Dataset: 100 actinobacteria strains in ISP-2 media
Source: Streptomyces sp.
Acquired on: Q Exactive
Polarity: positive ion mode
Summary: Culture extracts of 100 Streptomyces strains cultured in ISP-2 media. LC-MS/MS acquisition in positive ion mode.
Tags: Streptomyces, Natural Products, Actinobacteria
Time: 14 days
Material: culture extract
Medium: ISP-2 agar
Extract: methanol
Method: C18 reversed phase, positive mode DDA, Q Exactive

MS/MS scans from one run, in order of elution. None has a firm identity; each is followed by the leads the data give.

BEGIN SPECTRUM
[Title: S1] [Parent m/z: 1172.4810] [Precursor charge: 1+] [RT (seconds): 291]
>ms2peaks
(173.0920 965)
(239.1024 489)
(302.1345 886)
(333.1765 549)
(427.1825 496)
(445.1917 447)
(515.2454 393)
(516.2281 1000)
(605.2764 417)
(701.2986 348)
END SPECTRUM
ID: Fragments with one fitting formula: 173.0920 C7H13N2O3+.

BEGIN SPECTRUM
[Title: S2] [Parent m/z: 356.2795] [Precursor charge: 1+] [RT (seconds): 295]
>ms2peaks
(114.0913 61) = C6H12NO+
(274.1423 77)
(320.2583 496) = C20H34NO2+
(320.2945 183)
(321.2616 72)
(338.2691 1000) = C20H36NO3+
(338.3047 986)
(339.2723 148)
(339.3081 107)
(356.2811 307) = C20H38NO4+ (precursor)
END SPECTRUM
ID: Likely formula C20H37NO4 ([M+H]+, ion C20H38NO4+). (p = 0.79)

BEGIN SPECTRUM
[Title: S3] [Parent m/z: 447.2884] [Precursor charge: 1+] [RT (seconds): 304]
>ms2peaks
(112.0756 163) = C6H10NO+
(164.0705 128) = C9H10NO2+
(286.1800 840)
(290.2476 176) = C19H32NO+
(308.2582 901) = C19H34NO2+
(309.2616 113)
(326.2688 1000) = C19H36NO3+
(327.2723 129)
(363.7488 64)
(364.2506 54) = C18H38NO4S+
END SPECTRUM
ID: Tentative composition C22H43N2O5S+. (p = 0.57)

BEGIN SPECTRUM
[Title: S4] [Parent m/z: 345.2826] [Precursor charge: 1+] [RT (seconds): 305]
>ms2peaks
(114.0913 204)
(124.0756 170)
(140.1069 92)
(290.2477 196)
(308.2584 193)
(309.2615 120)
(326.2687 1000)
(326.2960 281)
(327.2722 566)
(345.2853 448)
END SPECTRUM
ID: Losses from the precursor: H2O to 327.2722, 2 H2O to 309.2615.

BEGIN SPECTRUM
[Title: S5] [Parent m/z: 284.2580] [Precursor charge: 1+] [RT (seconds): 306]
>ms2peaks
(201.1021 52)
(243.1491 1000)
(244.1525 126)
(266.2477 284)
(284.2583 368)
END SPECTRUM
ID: Tentative composition C17H34NO2+. Some main peaks are unassigned, so the spectrum may be mixed.

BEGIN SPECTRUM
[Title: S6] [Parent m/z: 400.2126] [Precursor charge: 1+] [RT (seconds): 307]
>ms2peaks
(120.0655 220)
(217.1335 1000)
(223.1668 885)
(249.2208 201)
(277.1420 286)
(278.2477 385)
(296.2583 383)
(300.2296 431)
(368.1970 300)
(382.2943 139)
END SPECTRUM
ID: Fragments with one fitting formula: 120.0655 C4H10NO3+.

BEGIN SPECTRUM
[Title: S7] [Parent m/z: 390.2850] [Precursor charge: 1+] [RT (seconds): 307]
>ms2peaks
(102.0549 278) = C4H8NO2+
(120.0655 1000) = C4H10NO3+
(217.1950 68)
(235.2055 51)
(261.2210 71) = C18H29O+
(300.1762 46)
(308.2582 66) = C19H34NO2+
(326.2689 52) = C19H36NO3+
(354.2637 261) = C20H36NO4+
(372.2738 45) = C20H38NO5+
END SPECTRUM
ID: Tentative composition C20H40NO6+. (p = 0.61).
Ranked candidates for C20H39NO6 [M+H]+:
- CC(O)C(NC(=O)CCCCCCCC(O)CCCCCCCO)C(=O)O (in silico), p=0.08
- CC(O)C(NC(=O)CCCCCCCCC(O)CCCCCCO)C(=O)O (in silico), p=0.04
- CC(O)C(NC(=O)CC(O)CCCCCCCCCCCCCO)C(=O)O (in silico), p=0.03
- none of these, p=0.85

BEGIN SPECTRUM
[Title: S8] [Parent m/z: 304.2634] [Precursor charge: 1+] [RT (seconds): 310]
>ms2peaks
(109.1012 18) = C8H13+
(113.0596 11)
(119.0855 10) = C9H11+
(121.1011 20) = C9H13+
(123.0439 12)
(123.1168 12) = C9H15+
(135.1166 11) = C10H15+
(286.2162 22)
(287.2360 16) = C20H31O+
(304.2633 1000) = C20H34NO+ (precursor)
END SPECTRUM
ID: Tentative composition C20H34NO+. (p = 0.90)

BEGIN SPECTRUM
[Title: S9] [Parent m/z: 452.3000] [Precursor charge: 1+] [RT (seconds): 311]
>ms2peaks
(164.0706 193) = C9H10NO2+
(224.1281 72) = C12H18NO3+
(250.1073 1000) = C13H16NO4+
(251.1110 72)
(266.1385 86) = C14H20NO4+
(361.7330 68)
(361.7522 64)
(416.2791 109) = C25H38NO4+
(434.2897 102) = C25H40NO5+
(452.3005 71) = C25H42NO6+ (precursor)
END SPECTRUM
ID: Tentative composition C25H42NO6+. (p = 0.78)

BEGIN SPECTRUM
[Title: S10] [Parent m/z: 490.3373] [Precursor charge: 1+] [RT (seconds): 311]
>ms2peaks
(292.2633 125) = C19H34NO+
(310.2738 343) = C19H36NO2+
(328.2845 1000) = C19H38NO3+
(329.2878 117)
(472.3265 65) = C25H46NO7+
END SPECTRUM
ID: Likely formula C25H47NO8 ([M+H]+, ion C25H48NO8+). (p = 0.86)

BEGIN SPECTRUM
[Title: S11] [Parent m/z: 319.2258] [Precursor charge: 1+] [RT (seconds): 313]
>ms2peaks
(109.1011 151) = C8H13+
(121.1010 116) = C9H13+
(123.0441 116) = C7H7O2+
(132.0655 372)
(135.1168 115) = C10H15+
(240.2318 189)
(258.2428 181)
(277.1773 137) = C15H26NaO3+
(300.2528 189)
(319.2246 1000) = C18H32NaO3+ (precursor)
END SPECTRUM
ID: Tentative composition C18H32NaO3+. Another ion of the same compound would help confirm this. (p = 0.72)

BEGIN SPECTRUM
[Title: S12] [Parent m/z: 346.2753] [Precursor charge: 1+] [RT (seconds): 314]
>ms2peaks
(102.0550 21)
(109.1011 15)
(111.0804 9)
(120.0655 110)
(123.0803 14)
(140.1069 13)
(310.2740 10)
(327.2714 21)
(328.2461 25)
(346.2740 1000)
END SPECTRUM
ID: Fragments with one fitting formula: 120.0655 C4H10NO3+, 109.1011 C8H13+, 102.0550 C4H8NO2+.

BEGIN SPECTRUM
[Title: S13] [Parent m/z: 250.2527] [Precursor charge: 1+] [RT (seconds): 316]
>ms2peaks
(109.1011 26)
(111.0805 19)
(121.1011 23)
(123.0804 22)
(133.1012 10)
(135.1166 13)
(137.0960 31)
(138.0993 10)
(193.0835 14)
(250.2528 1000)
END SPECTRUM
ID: Composition C17H32N+; not identified further. Another ion of the same compound would help confirm this.

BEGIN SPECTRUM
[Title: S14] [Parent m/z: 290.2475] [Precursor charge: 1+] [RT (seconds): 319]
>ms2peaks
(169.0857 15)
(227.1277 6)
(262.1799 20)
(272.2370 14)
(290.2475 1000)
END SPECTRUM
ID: Likely formula C19H31NO ([M+H]+, ion C19H32NO+).

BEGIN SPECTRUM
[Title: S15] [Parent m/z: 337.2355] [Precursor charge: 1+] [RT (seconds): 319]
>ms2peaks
(109.1011 79) = C8H13+
(121.1011 33) = C9H13+
(123.0804 37) = C8H11O+
(124.1120 56)
(135.1167 37) = C10H15+
(301.2157 39)
(319.2265 90)
(320.2582 52)
(320.2945 59)
(337.2347 1000) = C18H34NaO4+ (precursor)
END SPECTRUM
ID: Tentative composition C18H34NaO4+. Another ion of the same compound would help confirm this. (p = 0.64)

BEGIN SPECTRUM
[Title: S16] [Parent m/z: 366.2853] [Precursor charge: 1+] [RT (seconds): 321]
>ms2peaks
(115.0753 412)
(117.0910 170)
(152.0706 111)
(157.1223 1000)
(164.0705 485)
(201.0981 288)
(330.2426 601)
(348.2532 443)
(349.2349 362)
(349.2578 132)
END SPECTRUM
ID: Tentative composition C18H40NO6+.

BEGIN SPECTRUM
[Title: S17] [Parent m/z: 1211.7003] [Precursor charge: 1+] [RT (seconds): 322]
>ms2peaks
(228.1341 438)
(313.2228 339)
(341.2180 1000) = C15H33O8+
(343.1612 558) = C13H27O10+
(454.3021 312) = C21H44NO9+
(456.2451 232) = C19H38NO11+
(552.2776 290)
(568.3446 297)
(681.4294 313)
(683.3719 420)
END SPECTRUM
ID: Tentative composition C62H103N2O21+. Another ion of the same compound would help confirm this. (p = 0.57)

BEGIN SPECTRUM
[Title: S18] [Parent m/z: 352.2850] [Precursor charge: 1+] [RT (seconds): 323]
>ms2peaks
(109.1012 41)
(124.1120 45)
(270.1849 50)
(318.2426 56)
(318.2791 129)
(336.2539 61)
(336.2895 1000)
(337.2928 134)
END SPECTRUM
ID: Tentative composition C21H38NO3+.

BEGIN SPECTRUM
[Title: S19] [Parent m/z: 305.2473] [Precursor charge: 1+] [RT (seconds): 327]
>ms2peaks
(107.0854 286) = C8H11+
(109.0648 345) = C7H9O+
(109.1012 568) = C8H13+
(119.0854 305) = C9H11+
(121.1011 501) = C9H13+
(123.0441 300) = C7H7O2+
(135.1168 316) = C10H15+
(162.1277 1000)
(265.1772 286)
(287.2369 345) = C20H31O+
END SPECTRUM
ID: Composition C20H33O2+; not identified further. (p = 1.00)

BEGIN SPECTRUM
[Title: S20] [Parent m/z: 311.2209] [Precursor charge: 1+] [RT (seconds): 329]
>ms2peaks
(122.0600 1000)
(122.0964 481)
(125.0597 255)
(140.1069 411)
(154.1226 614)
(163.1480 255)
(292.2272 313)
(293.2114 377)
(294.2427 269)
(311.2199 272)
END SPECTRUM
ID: Losses from the precursor: H2O to 293.2114. Fragments with one fitting formula: 163.1480 C12H19+, 122.0964 C8H12N+.

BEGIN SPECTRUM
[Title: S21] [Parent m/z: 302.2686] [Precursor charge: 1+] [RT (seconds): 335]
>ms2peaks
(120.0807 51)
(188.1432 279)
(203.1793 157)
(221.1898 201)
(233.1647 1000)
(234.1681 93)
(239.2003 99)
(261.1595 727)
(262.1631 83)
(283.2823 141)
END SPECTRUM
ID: Tentative composition C17H36NO3+. Another ion of the same compound would help confirm this. Some main peaks are unassigned, so the spectrum may be mixed.

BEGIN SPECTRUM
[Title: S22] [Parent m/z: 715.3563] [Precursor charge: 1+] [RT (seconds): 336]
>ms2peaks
(251.1177 168) = C16H15N2O+
(269.1281 80) = C16H17N2O2+
(396.2024 68)
(413.2297 294)
(515.2412 73)
(524.2980 265)
(533.2480 66)
(550.2769 1000) = C28H36N7O5+
(551.2795 190)
(715.3545 66) = C37H47N8O7+ (precursor)
END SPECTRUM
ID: Likely formula C37H46N8O7 ([M+H]+, ion C37H47N8O7+). (p = 0.82)

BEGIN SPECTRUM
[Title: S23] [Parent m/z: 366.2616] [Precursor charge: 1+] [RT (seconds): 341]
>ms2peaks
(152.0681 181) = C6H11NNaO2+
(175.1189 62)
(201.0979 338)
(237.1824 1000) = C13H26NaO2+
(238.1858 83)
(348.2528 48) = C19H35NNaO3+
(349.2357 62) = C19H34NaO4+
(366.2619 369) = C19H37NNaO4+ (precursor)
END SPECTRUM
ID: Likely formula C19H37NO4 ([M+Na]+, ion C19H37NNaO4+). Another ion of the same compound would help confirm this. (p = 0.90)

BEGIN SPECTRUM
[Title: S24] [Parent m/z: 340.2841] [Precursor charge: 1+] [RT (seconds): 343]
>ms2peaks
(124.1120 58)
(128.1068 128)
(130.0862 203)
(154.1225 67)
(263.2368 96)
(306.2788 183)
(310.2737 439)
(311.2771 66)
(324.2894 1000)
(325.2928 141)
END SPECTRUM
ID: Likely formula C20H37NO3 ([M+H]+, ion C20H38NO3+).

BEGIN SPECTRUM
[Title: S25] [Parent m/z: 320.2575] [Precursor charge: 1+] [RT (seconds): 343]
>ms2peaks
(109.1011 66) = C8H13+
(123.0803 65) = C8H11O+
(134.0963 75) = C9H12N+
(150.0911 56) = C9H12NO+
(151.0990 630) = C9H13NO+•
(152.1068 83) = C9H14NO+
(263.2368 109) = C18H31O+
(279.1927 212)
(280.2631 510)
(320.2581 1000) = C20H34NO2+ (precursor)
END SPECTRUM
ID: Likely formula C20H33NO2 ([M+H]+, ion C20H34NO2+). (p = 0.71)

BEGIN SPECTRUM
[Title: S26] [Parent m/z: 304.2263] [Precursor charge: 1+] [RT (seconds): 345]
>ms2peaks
(109.0647 54) = C7H9O+
(109.1012 78) = C8H13+
(121.1009 59) = C9H13+
(134.0961 63) = C9H12N+
(146.0963 105) = C10H12N+
(160.0754 50) = C10H10NO+
(276.1950 69) = C17H26NO2+
(286.2164 121) = C19H28NO+
(286.2526 368)
(304.2268 1000) = C19H30NO2+ (precursor)
END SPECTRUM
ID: Tentative composition C19H30NO2+. (p = 0.87).
Ranked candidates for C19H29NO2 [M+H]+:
- CC12CCC(O)CC1=CCC1C2CCC2(C)C(=NO)CCC12, p=0.13
- CN1C(=O)CCC2(C)C1=CCC1C2CCC2(C)C(O)CCC12, p=0.05
- CC12CCC3C(CCC4C5OC5CCC34C)C1CCC2=NO, p=0.03
- none of these, p=0.79

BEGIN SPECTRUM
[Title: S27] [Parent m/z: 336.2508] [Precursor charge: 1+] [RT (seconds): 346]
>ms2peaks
(101.0596 60) = C5H9O2+
(109.1011 57) = C8H13+
(115.0754 49) = C6H11O2+
(123.0804 76) = C8H11O+
(223.1667 1000) = C12H24NaO2+
(224.1697 56)
(294.2788 97)
(295.1151 75)
(318.2416 73) = C18H33NNaO2+
(336.2513 371) = C18H35NNaO3+ (precursor)
END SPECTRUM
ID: Tentative composition C18H35NNaO3+. (p = 0.72)

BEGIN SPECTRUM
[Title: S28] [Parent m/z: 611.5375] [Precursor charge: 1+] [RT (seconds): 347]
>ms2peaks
(278.2476 86) = C18H32NO+
(280.2632 270) = C18H34NO+
(296.2582 231) = C18H34NO2+
(298.2738 1000) = C18H36NO2+
(299.2772 106)
(314.2686 906) = C18H36NO3+
(315.2723 85)
(376.1938 138)
(394.2044 310)
END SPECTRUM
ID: Tentative composition C36H71N2O5+. (p = 0.56)

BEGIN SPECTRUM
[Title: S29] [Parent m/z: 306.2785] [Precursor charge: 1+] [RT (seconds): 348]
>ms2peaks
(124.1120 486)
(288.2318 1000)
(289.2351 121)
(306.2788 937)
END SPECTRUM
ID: Composition C20H36NO+; not identified further. Another ion of the same compound would help confirm this.

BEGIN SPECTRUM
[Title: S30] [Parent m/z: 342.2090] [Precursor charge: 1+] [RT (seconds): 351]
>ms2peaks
(130.0862 271) = C6H12NO2+
(158.0812 53) = C7H12NO3+
(260.2371 1000) = C18H30N+
(261.2406 101)
(306.2421 207)
(306.2787 52)
(310.2737 73)
(324.2531 542)
(324.2893 214)
(342.2095 937) = C18H32NO3S+ (precursor)
END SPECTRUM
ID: Composition C18H32NO3S+; not identified further. A better scan would help confirm this. (p = 0.90)
